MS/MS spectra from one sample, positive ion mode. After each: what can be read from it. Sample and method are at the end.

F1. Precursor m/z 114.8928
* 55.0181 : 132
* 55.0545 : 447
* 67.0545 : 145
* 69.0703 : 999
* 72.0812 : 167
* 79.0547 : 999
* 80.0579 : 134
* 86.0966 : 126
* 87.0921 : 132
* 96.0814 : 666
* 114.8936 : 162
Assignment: Not annotated. The spectrum may be mixed. Retention 10.4 min. CE 35.

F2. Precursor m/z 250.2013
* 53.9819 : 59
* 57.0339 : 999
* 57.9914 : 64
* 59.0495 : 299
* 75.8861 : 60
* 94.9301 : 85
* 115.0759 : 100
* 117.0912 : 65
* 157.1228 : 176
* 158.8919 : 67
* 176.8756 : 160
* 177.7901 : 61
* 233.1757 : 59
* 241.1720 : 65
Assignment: Best ion formula, uncertain: C12H28NO4+. Retention 10.4 min. CE 35.
Candidates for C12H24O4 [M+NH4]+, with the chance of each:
  31% C=CCOCC(C)OCC(C)OCC(C)O
  5% 2-[2-(2-prop-2-enoxypropoxy)propoxy]propan-1-ol, C=CCOC(C)COC(C)COC(C)CO
  64% something else
Assigned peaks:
  233.1757: C12H25O4+ loss of NH3
  157.1228: C9H17O2+ loss of C3H11NO2
  117.0912: C6H13O2+
  115.0759: C6H11O2+
  59.0495: C3H7O+
  57.0339: C3H5O+

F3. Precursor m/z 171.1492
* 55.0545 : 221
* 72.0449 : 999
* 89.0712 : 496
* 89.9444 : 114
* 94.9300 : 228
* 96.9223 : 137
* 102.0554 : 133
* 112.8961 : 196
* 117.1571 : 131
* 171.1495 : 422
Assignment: Tentatively 3-Cyclohexyl-1,1-dimethylurea, CN(C)C(=O)NC1CCCCC1 (C9H18N2O, [M+H]+). Retention 10.4 min. CE 35.
Candidates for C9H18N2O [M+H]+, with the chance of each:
  59% 3-Cyclohexyl-1,1-dimethylurea, CN(C)C(=O)NC1CCCCC1
  5% N,N,4,4,6-pentamethyl-5,6-dihydro-1,3-oxazin-2-amine, CC1CC(C)(C)N=C(N(C)C)O1
  36% something else
Assigned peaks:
  171.1495: precursor
  89.0712: C3H9N2O+ loss of C6H10
  72.0449: C3H6NO+ loss of C6H13N
  55.0545: C4H7+

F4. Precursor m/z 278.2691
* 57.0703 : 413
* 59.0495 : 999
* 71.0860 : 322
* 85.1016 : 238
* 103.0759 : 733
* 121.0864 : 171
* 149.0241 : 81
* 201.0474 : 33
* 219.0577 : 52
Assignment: Tentatively 1-[2-(2-methoxyethoxy)ethoxy]decane, CCCCCCCCCCOCCOCCOC or a related isomer (C15H32O3, [M+NH4]+). Likely class: Organooxygen compounds. Retention 10.4 min. CE 35.
Candidates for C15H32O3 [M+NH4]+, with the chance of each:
  52% 1-[2-(2-methoxyethoxy)ethoxy]decane, CCCCCCCCCCOCCOCCOC
  4% 2-(1-decoxypropan-2-yloxy)ethanol, CCCCCCCCCCOCC(C)OCCO
  44% something else
Assigned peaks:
  121.0864: C5H13O3+
  103.0759: C5H11O2+
  85.1016: C6H13+
  71.0860: C5H11+
  59.0495: C3H7O+
  57.0703: C4H9+

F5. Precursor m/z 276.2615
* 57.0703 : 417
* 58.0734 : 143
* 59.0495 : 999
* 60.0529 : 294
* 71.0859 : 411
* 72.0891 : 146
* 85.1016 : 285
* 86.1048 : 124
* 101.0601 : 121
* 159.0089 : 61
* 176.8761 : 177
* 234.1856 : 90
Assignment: Likely formula C16H34O3 ([M+H]+, ion C16H35O3+). The selected precursor is its M+1 isotope peak. Retention 10.4 min. CE 35.

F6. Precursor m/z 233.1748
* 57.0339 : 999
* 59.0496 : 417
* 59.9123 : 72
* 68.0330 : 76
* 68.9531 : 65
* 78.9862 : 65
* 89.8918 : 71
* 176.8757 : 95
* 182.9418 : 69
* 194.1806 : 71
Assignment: Composition C12H25O4+; not identified further. This scan alone may not settle the call. Retention 10.4 min. CE 35.
Assigned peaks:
  59.0496: C3H7O+
  57.0339: C3H5O+

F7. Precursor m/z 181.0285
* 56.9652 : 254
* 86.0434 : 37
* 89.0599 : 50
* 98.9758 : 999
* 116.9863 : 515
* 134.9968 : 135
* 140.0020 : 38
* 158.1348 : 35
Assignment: Reads as inorganic or metal-containing ion. Retention 10.4 min. CE 35.

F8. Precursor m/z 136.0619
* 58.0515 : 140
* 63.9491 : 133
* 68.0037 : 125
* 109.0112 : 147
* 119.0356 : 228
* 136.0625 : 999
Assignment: Composition C5H6N5+; not identified further. Retention 10.4 min. CE 35.

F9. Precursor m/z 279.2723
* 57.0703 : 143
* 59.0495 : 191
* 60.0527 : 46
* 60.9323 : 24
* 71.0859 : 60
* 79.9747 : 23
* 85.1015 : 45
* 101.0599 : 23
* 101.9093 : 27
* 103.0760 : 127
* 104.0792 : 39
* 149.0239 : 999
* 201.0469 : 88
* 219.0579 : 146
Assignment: Composition C15H36NO3+; not identified further. The selected precursor is its M+1 isotope peak. The spectrum may be mixed. Retention 10.4 min. CE 35.

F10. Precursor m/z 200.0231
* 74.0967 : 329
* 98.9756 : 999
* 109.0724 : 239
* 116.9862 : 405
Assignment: Reads as inorganic or metal-containing ion. Retention 10.4 min. CE 35.

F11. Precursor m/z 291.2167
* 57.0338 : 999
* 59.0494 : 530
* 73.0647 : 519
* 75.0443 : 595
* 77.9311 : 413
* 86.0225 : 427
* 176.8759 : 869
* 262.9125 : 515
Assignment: Best ion formula, uncertain: C15H31O5+. Retention 10.4 min. CE 35.
Candidates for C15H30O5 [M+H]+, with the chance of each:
  11% 2-[(5,5,5-triethoxy-4-methylpentoxy)methyl]oxirane, CCOC(OCC)(OCC)C(C)CCCOCC1CO1
  3% 2-[2-[(2S)-2-(methoxymethoxy)octoxy]ethoxymethyl]oxirane, CCCCCCC(COCCOCC1CO1)OCOC
  86% something else
Assigned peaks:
  75.0443: C3H7O2+
  73.0647: C4H9O+
  59.0494: C3H7O+
  57.0338: C3H5O+

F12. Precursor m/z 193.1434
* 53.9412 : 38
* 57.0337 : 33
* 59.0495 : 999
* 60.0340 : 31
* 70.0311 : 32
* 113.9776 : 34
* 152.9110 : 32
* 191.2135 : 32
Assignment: Best ion formula, uncertain: C9H21O4+. Retention 10.4 min. CE 35.
Candidates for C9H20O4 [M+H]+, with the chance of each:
  13% 3-[3-(3-hydroxypropoxy)propoxy]propan-1-ol, OCCCOCCCOCCCO
  5% CC(CO)OCCCOCCCO (in silico)
  82% something else
Assigned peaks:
  59.0495: C3H7O+

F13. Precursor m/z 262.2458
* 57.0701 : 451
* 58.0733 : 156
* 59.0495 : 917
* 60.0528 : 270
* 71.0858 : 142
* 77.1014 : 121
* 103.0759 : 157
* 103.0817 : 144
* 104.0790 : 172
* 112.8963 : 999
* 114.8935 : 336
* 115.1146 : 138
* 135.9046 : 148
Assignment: Composition C15H33O3+; not identified further. The selected precursor is its M+1 isotope peak. Retention 10.4 min. CE 35.

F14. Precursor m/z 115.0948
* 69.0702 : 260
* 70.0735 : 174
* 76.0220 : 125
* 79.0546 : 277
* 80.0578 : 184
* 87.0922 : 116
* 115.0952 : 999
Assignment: Composition C6H12NO+; not identified further. The selected precursor is its M+1 isotope peak. The spectrum may be mixed. Retention 10.4 min. CE 35.

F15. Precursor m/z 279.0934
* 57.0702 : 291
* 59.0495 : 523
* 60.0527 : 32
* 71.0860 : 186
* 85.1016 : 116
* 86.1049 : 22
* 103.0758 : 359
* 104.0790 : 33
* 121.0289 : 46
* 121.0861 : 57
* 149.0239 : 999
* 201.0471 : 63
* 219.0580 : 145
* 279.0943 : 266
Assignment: Best ion formula, uncertain: C18H16OP+. Much of the strong signal is not assigned to this ion. The spectrum may be mixed. Retention 10.4 min. CE 35.

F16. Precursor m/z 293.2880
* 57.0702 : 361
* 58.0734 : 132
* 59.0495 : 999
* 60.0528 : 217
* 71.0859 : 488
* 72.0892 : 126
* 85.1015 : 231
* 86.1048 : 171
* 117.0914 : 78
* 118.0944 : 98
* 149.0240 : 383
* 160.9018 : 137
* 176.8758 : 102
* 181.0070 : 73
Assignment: Likely formula C16H34O3 ([M+NH4]+, ion C16H38NO3+). The selected precursor is its M+1 isotope peak. Retention 10.4 min. CE 35.

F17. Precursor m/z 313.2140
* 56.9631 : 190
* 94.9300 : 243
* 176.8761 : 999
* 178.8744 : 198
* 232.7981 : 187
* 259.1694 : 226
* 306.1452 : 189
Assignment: Composition C16H34KO3+; not identified further. This ion alone may not settle the call. Much of the strong signal is not assigned to this ion. Retention 10.4 min. CE 35.

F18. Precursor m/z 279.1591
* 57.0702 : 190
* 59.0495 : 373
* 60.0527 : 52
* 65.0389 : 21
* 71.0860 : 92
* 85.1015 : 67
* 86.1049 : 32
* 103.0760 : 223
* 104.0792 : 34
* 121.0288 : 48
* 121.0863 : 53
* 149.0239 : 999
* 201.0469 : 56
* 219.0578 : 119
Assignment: Likely formula C16H22O4 ([M+H]+, ion C16H23O4+). Likely class: Benzene and substituted derivatives. The spectrum may be mixed. Retention 10.5 min. CE 35.
Candidates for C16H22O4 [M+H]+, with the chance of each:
  16% Octyl hydrogen phthalate, CCCCCCCCOC(=O)c1ccccc1C(=O)O
  8% Diisobutyl phthalate, CC(C)COC(=O)c1ccccc1C(=O)OCC(C)C
  6% Dibutyl phthalate, CCCCOC(=O)c1ccccc1C(=O)OCCCC
  70% something else
Assigned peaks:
  149.0239: C8H5O3+
  121.0863: C5H13O3+
  121.0288: C7H5O2+
  103.0760: C5H11O2+
  85.1015: C6H13+
  71.0860: C5H11+
  59.0495: C3H7O+
  57.0702: C4H9+

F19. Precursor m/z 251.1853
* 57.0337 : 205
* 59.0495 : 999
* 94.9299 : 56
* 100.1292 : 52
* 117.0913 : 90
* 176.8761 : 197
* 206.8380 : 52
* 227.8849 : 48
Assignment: Tentatively Tetrapropylene glycol, CC(O)COC(C)COC(C)COC(C)CO (C12H26O5, [M+H]+). Likely class: Organooxygen compounds. Retention 10.5 min. CE 35.
Candidates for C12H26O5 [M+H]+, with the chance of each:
  53% Tetrapropylene glycol, CC(O)COC(C)COC(C)COC(C)CO
  6% CC(O)COC(C)COCC(C)OCC(C)O
  5% 1-[2-[2-(2-hydroxypropoxy)propoxy]propoxy]propan-2-ol, CC(O)COCC(C)OCC(C)OCC(C)O
  5% CC(O)COCC(C)OC(C)COCC(C)O
  5% 3-[3-[3-(3-hydroxypropoxy)propoxy]propoxy]propan-1-ol, OCCCOCCCOCCCOCCCO
  26% something else
Assigned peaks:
  117.0913: C6H13O2+
  59.0495: C3H7O+
  57.0337: C3H5O+

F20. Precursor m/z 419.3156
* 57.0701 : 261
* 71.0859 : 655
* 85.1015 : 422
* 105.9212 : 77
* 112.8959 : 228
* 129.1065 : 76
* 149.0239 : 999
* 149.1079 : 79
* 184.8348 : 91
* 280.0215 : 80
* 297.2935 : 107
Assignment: Candidate ion formulas, none certain: C26H43O4+, score 0.78. Top candidate: [M+H]+ of C26H42O4. Assuming C26H43O4+: assigned ions: 149.0239 C8H5O3+, 85.1015 C6H13+, 71.0859 C5H11+, 57.0701 C4H9+. Retention 10.5 min. CE 35.

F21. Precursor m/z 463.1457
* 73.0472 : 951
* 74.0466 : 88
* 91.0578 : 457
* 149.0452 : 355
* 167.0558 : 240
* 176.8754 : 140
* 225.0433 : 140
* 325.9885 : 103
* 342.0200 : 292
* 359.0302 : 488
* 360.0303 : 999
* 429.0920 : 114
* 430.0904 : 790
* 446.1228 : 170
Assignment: Reads as siloxane background ion. Retention 10.5 min. CE 35.

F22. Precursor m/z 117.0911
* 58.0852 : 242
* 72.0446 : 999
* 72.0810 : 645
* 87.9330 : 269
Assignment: Likely formula C6H12O2 ([M+H]+, ion C6H13O2+). Much of the strong signal is not assigned to this ion. Retention 10.5 min. CE 35.

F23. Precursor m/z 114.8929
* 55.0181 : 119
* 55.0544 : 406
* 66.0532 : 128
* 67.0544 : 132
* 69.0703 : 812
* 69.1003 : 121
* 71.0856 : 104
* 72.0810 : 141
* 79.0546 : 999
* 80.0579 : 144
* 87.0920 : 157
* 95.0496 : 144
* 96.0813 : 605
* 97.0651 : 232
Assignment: Not annotated. The spectrum may be mixed. Retention 10.5 min. CE 35.

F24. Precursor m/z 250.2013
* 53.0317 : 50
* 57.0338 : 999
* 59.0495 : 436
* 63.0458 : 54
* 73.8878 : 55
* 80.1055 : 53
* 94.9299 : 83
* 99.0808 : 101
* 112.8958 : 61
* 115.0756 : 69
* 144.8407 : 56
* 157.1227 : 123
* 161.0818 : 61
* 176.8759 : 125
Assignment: Best ion formula, uncertain: C12H28NO4+. Retention 10.5 min. CE 35.
Candidates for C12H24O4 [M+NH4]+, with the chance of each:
  31% C=CCOCC(C)OCC(C)OCC(C)O
  5% 2-[2-(2-prop-2-enoxypropoxy)propoxy]propan-1-ol, C=CCOC(C)COC(C)COC(C)CO
  64% something else
Assigned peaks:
  157.1227: C9H17O2+ loss of C3H11NO2
  115.0756: C6H11O2+
  99.0808: C6H11O+
  59.0495: C3H7O+
  57.0338: C3H5O+

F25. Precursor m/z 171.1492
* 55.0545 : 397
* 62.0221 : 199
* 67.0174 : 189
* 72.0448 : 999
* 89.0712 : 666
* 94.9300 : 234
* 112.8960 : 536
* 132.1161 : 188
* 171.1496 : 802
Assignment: Tentatively 3-Cyclohexyl-1,1-dimethylurea, CN(C)C(=O)NC1CCCCC1 (C9H18N2O, [M+H]+). Retention 10.5 min. CE 35.
Candidates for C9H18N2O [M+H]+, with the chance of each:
  59% 3-Cyclohexyl-1,1-dimethylurea, CN(C)C(=O)NC1CCCCC1
  5% N,N,4,4,6-pentamethyl-5,6-dihydro-1,3-oxazin-2-amine, CC1CC(C)(C)N=C(N(C)C)O1
  36% something else
Assigned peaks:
  171.1496: precursor
  89.0712: C3H9N2O+ loss of C6H10
  72.0448: C3H6NO+ loss of C6H13N
  67.0174: C4H3O+
  55.0545: C4H7+

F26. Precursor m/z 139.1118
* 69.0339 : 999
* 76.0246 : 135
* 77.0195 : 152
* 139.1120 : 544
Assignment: Likely formula C9H14O ([M+H]+, ion C9H15O+). Retention 10.5 min. CE 35.
Candidates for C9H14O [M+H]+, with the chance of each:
  37% Isophorone, CC1=CC(=O)CC(C)(C)C1
  63% something else
Assigned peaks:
  139.1120: precursor
  69.0339: C4H5O+ loss of C5H10

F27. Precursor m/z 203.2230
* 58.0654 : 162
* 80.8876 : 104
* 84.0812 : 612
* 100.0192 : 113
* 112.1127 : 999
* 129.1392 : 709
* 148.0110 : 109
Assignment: Spermine, NCCCNCCCCNCCCN; C10H26N4, [M+H]+. No standard was run. Likely class: Organonitrogen compounds. Retention 10.5 min. CE 35.
Candidates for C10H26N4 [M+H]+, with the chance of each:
  91% Spermine, NCCCNCCCCNCCCN
  9% something else
Assigned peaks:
  129.1392: C7H17N2+ loss of C3H10N2
  84.0812: C5H10N+
  58.0654: C3H8N+

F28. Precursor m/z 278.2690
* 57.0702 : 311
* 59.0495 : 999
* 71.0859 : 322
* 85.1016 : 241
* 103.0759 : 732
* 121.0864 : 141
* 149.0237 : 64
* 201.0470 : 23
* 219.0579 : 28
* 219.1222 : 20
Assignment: Tentatively 1-[2-(2-methoxyethoxy)ethoxy]decane, CCCCCCCCCCOCCOCCOC or a related isomer (C15H32O3, [M+NH4]+). Likely class: Organooxygen compounds. Retention 10.5 min. CE 35.
Candidates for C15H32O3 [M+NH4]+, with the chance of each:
  52% 1-[2-(2-methoxyethoxy)ethoxy]decane, CCCCCCCCCCOCCOCCOC
  4% 2-(1-decoxypropan-2-yloxy)ethanol, CCCCCCCCCCOCC(C)OCCO
  44% something else
Assigned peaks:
  121.0864: C5H13O3+
  103.0759: C5H11O2+
  85.1016: C6H13+
  71.0859: C5H11+
  59.0495: C3H7O+
  57.0702: C4H9+

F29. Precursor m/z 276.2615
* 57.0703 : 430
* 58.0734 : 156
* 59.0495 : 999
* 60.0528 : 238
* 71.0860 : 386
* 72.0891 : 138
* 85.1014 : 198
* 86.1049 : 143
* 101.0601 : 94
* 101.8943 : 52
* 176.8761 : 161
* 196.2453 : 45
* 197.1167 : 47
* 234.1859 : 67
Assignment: Likely formula C16H34O3 ([M+H]+, ion C16H35O3+). The selected precursor is its M+1 isotope peak. Retention 10.5 min. CE 35.

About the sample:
Source: Vibrio cholerae
Mass spectrometer: Thermo Fusion Orbitrap
Study design: Vibrio cholerae wild type and mutants lacking (p)ppGpp synthesis/hydrolysis genes and/or dksA were profiled by untargeted metabolomics to understand increased beta-lactam sensitivity. Mutant metabolomes are compared with the wild type N16961 to find changes in cell wall and membrane metabolites.
Sample: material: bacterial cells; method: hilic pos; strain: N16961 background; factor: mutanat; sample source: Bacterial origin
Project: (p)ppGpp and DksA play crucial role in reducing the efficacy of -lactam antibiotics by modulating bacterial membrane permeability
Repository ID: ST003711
